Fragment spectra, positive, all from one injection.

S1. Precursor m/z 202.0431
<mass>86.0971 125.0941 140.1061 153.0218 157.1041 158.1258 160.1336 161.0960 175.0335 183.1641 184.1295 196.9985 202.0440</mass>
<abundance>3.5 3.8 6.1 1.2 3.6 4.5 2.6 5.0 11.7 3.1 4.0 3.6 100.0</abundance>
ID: Tentatively Thiabendazole, c1ccc2[nH]c(-c3cscn3)nc2c1 (C10H7N3S, [M+H]+). tR 126 s.

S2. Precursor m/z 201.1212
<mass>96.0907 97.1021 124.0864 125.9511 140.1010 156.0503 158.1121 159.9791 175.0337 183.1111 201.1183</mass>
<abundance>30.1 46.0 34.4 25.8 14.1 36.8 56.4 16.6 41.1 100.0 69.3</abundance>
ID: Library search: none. No confident formula. Precursor loses H2O to 183.1111. tR 128 s.

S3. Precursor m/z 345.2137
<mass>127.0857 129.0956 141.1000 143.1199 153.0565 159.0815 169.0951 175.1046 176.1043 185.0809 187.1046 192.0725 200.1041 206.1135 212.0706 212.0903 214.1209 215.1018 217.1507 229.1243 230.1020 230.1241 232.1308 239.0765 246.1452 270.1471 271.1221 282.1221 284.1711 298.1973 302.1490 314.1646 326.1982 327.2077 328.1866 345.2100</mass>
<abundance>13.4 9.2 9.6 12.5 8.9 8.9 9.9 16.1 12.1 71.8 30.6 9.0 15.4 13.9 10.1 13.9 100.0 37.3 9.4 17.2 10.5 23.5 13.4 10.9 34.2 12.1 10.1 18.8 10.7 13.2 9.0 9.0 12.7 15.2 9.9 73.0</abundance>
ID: Best ion formula, uncertain: C15H29N4O5+. A better scan would help confirm this. (p = 0.77). tR 130 s.
Fragment ions: 127.0857: C6H11N2O+; 159.0815: C11H11O+ (C4H18N4O4 lost); 206.1135: C7H16N3O4+ (C8H13NO lost); 212.0903: C10H14NO4+ (C5H15N3O lost); 215.1018: C9H15N2O4+ (C6H14N2O lost); 230.1020: C10H16NO5+ (C5H13N3 lost); 246.1452: C10H20N3O4+ (C5H9NO lost); 328.1866: C15H26N3O5+ (NH3 lost); 345.2100: C15H29N4O5+ precursor

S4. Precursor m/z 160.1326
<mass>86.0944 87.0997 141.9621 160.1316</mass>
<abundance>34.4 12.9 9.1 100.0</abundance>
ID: Best ion formula, uncertain: C8H18NO2+. A better scan would help confirm this. tR 131 s.

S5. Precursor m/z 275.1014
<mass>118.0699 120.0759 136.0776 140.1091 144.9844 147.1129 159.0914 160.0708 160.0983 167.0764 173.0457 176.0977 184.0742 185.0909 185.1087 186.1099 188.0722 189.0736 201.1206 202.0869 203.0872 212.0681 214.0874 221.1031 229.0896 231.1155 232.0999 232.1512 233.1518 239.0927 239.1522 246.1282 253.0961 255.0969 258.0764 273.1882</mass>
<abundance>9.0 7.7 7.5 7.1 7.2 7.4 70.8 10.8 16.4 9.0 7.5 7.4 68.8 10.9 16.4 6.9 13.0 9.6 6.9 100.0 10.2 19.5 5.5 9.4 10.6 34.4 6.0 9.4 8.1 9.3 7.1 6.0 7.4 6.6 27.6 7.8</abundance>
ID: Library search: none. Candidate ion formulas, none certain: C14H15N2O4+ 0.87. The first would be C14H14N2O4 as [M+H]+. If C14H15N2O4+: fragment formulas: 258.0764 C14H12NO4+, 214.0874 C13H12NO2+, 202.0869 C12H12NO2+, 184.0742 C12H10NO+, 159.0914 C10H11N2+. Precursor loses NH3 to 258.0764. tR 132 s.

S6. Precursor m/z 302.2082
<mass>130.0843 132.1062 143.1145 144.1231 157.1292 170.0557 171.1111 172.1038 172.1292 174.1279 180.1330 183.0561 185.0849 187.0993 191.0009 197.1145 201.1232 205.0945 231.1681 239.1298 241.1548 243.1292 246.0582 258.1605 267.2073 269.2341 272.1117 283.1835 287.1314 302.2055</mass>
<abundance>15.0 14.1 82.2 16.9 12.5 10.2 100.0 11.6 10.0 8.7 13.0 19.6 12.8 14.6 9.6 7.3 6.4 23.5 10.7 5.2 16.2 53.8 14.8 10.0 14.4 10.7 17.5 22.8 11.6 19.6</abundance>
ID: Best ion formula, uncertain: C14H28N3O4+. The call may need more than this one scan. Some main peaks are unassigned, so the spectrum may be mixed. tR 135 s.

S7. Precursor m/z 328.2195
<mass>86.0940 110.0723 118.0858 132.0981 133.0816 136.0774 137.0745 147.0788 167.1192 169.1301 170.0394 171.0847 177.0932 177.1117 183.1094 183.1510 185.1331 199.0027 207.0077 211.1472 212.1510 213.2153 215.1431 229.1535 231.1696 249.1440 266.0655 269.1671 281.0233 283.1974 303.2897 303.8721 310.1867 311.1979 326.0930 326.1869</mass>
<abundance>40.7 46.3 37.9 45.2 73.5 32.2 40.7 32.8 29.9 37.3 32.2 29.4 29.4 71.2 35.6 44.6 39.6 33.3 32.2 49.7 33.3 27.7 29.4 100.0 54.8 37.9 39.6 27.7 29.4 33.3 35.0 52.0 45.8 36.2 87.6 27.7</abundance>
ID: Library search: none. No confident formula. Precursor loses CH3NO to 283.1974. Fragments with one fitting formula: 118.0858 C5H12NO2+. tR 137 s.

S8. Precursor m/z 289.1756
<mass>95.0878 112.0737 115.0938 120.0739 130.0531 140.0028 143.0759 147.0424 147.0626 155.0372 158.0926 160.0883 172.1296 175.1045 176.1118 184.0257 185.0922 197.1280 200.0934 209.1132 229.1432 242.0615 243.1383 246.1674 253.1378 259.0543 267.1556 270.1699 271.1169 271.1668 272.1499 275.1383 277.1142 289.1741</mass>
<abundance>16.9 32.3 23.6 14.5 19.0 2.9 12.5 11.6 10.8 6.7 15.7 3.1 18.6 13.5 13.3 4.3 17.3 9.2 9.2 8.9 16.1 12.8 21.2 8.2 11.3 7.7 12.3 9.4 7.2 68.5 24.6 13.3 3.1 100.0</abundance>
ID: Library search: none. No confident formula. Precursor loses NH3 to 272.1499, H2O to 271.1668. tR 143 s.

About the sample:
Species: Homo sapiens
Instrument: maXis
Preparation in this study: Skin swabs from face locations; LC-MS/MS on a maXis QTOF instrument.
This injection: treatment: Colgate facial cleanser; material: facial skin swab; time: day 14, 0 hours after use
Study: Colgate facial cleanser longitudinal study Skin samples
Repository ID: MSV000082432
